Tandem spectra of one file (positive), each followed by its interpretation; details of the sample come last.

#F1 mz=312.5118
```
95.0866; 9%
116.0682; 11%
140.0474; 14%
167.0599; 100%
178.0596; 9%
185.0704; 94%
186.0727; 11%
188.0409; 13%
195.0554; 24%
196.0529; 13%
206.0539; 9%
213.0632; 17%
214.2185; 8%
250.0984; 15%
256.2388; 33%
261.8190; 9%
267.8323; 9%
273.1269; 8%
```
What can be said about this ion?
Small ions: 95.0866 C7H11+. No formula scored well. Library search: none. tR 280 s.

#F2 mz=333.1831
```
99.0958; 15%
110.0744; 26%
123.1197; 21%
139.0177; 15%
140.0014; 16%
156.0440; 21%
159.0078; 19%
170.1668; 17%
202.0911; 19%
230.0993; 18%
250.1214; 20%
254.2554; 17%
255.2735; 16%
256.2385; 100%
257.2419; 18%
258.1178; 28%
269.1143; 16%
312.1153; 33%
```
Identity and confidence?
No formula scored well. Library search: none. tR 300 s.

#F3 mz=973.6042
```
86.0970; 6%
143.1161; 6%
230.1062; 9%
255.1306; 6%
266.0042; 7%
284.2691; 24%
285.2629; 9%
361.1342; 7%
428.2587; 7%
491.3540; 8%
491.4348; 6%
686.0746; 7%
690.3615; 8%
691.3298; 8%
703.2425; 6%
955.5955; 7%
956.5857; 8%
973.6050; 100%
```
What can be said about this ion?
Precursor loses NH3 to 956.5857, H2O to 955.5955. Small ions: 86.0970 C5H12N+. No formula scored well. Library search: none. tR 312 s.

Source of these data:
Source given for the study: environmental samples
Instrument: maXis
Study design: Bacteria isolated from several cave sites were profiled by untargeted LC-MS/MS metabolomics. Samples were run on multi-well plates together with blank and wash runs.
Preparation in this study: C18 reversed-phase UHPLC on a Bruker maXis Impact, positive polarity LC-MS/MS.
Material: bacterial isolate
Setting: cave
Title: Cave Bacteria Metabolic Profiling
MassIVE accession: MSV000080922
